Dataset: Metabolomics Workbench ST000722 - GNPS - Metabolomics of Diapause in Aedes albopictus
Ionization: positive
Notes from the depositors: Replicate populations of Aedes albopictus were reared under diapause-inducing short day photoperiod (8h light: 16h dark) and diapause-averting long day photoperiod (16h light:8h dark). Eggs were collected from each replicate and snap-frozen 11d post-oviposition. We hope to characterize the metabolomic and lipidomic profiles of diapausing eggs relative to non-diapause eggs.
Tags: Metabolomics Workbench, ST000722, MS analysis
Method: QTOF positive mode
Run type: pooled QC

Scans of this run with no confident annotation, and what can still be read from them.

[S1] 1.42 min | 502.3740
{88.114, 0.04},
{89.061, 0.03},
{119.085, 0.03},
{121.064, 0.04} C8H9O+,
{133.085, 0.07},
{165.090, 0.05} C10H13O2+,
{177.111, 0.03},
{203.177, 0.03},
{209.118, 0.05} C12H17O3+,
{247.206, 0.06} C17H27O+,
{291.231, 0.12},
{330.280, 0.04},
{335.261, 0.03},
{359.207, 0.25} C18H31O7+,
{361.273, 0.67},
{484.277, 0.08},
{485.345, 0.78} C27H49O7+ loss of NH3,
{502.373, 1.00} precursor
Annotation: Tentatively CCCCCCCCCc1ccc(OCCOCCOCCOCCOCCOCCO)cc1 or a related isomer (C27H48O7, [M+NH4]+). (p = 0.52).
Possible structures for C27H48O7 [M+NH4]+ (probability): 37% CCCCCCCCCc1ccc(OCCOCCOCCOCCOCCOCCO)cc1; 5% CCCCCCC(C)(C)c1ccc(OCCOCCOCCOCCOCCOCCO)cc1; 4% CCC(C)CCC(CC)c1ccc(OCCOCCOCCOCCOCCOCCO)cc1; 3% CCCCCC(C)(CC)c1ccc(OCCOCCOCCOCCOCCOCCO)cc1; 51% not listed

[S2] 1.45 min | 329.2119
{59.065, 0.04},
{95.087, 0.05},
{98.983, 0.22},
{117.070, 0.03},
{157.062, 0.06},
{171.080, 0.13} C12H11O+,
{174.989, 0.05},
{187.112, 1.00} C13H15O+,
{199.112, 0.06} C14H15O+,
{213.125, 0.09},
{227.142, 0.22} C16H19O+,
{251.000, 0.05},
{255.117, 0.03},
{268.265, 0.63},
{269.186, 0.23},
{269.203, 0.03},
{311.253, 0.06},
{329.212, 0.85} precursor
Annotation: C21H29O3+; most likely C21H28O3 as [M+H]+. No structure assigned. This scan alone may not settle the call. (p = 0.71).
Possible structures for C21H28O3 [M+H]+ (probability): 15% methyl 7-oxodehydroabietate, COC(=O)C1(C)CCCC2(C)c3ccc(C(C)C)cc3C(=O)CC12; 85% not listed

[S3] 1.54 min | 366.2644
{88.076, 0.04},
{88.113, 1.00} C5H14N+,
{133.085, 0.02},
{195.124, 0.05},
{279.092, 0.03},
{349.293, 0.19},
{366.263, 0.33} precursor
Annotation: Best ion formula, uncertain: C21H36NO4+. (p = 0.85).
Possible structures for C21H35NO4 [M+H]+ (probability): 5% CCCCCCCCCCCCNC(Cc1ccc(O)c(O)c1)C(=O)O; 95% not listed

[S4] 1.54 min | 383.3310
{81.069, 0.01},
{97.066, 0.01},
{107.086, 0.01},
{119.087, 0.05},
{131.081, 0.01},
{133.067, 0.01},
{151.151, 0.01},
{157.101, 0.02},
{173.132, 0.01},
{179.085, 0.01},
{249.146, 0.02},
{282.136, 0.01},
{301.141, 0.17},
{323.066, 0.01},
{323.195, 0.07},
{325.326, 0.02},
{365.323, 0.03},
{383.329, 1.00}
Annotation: Best ion formula, uncertain: C27H43O+. This spectrum alone may not be enough to confirm it.

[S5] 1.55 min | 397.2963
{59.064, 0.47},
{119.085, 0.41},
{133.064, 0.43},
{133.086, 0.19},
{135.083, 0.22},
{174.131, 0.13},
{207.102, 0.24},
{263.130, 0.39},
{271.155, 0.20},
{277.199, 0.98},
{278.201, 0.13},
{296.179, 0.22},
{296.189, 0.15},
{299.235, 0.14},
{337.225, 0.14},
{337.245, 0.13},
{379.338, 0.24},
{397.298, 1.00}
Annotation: Low-mass fragments fit 133.086 C6H13O3+, 119.085 C9H11+. No formula scored well. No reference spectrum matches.

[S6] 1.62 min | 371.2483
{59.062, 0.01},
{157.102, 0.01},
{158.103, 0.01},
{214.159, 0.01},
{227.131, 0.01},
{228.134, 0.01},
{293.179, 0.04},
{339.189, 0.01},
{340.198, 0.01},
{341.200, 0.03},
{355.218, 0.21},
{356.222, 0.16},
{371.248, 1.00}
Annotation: Low-mass fragments fit 157.102 C12H13+. Candidate ion formulas, none certain: C18H35N4O2S+ (score 0.12, explains 69%). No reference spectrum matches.

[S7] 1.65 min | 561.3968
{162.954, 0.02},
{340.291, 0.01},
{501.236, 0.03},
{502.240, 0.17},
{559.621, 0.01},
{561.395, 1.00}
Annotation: The ion is C28H58NaO9+. Another ion of the same compound would help confirm this.

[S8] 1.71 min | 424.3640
{89.060, 0.10},
{133.085, 0.16},
{151.095, 0.02},
{155.009, 0.02},
{177.112, 0.05},
{195.123, 0.02},
{239.148, 0.84} C10H23O6+,
{407.252, 0.08},
{407.336, 0.44} C22H47O6+ loss of NH3,
{424.361, 1.00} precursor
Annotation: [M+NH4]+ of C22H46O6; probably Laureth-5, CCCCCCCCCCCCOCCOCCOCCOCCOCCO or a near isomer. Class: Organooxygen compounds. (p = 0.78).
Possible structures for C22H46O6 [M+NH4]+ (probability): 78% Laureth-5, CCCCCCCCCCCCOCCOCCOCCOCCOCCO; 4% CCCCCCCCCCC(C)OCCOCCOCCOCCOCCO; 18% not listed

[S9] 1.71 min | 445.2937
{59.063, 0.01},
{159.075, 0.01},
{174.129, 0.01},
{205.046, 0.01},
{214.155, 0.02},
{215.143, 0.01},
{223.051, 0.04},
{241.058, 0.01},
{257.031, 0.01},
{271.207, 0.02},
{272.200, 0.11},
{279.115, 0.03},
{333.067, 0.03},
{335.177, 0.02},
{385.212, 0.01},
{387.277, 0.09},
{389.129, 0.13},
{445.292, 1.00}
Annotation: Best ion formula, uncertain: C22H46KO6+. Another ion of the same compound would help confirm this.

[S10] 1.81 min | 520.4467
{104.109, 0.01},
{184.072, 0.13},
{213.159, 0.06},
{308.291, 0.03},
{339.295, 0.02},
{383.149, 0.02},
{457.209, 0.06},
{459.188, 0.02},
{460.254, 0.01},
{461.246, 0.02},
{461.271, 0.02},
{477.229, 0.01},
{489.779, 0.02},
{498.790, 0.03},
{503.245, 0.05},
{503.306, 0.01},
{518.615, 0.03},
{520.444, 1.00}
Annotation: No formula scored well. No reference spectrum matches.

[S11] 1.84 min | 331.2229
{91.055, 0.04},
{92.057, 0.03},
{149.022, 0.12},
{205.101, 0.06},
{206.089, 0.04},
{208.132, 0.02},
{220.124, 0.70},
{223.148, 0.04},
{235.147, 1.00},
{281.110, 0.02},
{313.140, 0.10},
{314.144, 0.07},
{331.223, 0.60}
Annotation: The ion is C19H32NaO3+. Another ion of the same compound would help confirm this.

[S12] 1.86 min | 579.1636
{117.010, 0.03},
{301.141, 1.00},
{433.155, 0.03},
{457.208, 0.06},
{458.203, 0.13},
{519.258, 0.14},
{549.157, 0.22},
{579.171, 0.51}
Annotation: Candidate ion formulas, none certain: C26H31N2O11S+ (score 0.12, explains 68%). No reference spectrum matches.

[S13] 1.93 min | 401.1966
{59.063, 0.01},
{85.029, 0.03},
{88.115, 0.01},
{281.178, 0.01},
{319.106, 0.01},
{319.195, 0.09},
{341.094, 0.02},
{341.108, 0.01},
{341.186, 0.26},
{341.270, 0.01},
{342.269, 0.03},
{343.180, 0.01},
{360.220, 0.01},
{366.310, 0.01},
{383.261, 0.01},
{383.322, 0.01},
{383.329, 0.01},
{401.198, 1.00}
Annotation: Low-mass fragments fit 85.029 C4H5O2+. Candidate ion formulas, none certain: C24H25N4O2+ (score 0.15, explains 49%). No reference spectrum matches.

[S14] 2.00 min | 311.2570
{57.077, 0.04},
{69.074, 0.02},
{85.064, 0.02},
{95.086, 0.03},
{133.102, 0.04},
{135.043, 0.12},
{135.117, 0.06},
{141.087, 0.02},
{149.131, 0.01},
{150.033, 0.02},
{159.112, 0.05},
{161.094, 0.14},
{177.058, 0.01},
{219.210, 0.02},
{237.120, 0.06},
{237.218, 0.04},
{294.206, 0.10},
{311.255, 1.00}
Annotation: Low-mass fragments fit 135.117 C10H15+, 95.086 C7H11+. No formula scored well. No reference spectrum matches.

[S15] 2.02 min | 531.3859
{119.086, 0.29} C9H11+,
{133.064, 0.05} C9H9O+,
{235.148, 0.02},
{237.165, 0.01},
{243.103, 0.01},
{247.133, 0.01},
{251.143, 0.01},
{261.113, 0.01},
{263.130, 0.03},
{307.116, 0.03},
{397.198, 0.06},
{411.177, 0.05},
{529.577, 0.01},
{529.692, 0.01},
{531.386, 1.00} precursor
Annotation: C27H56NaO8+; most likely C27H56O8 as [M+Na]+. No structure assigned. Class: Organooxygen compounds. Another ion of the same compound would help confirm this. (p = 0.86)
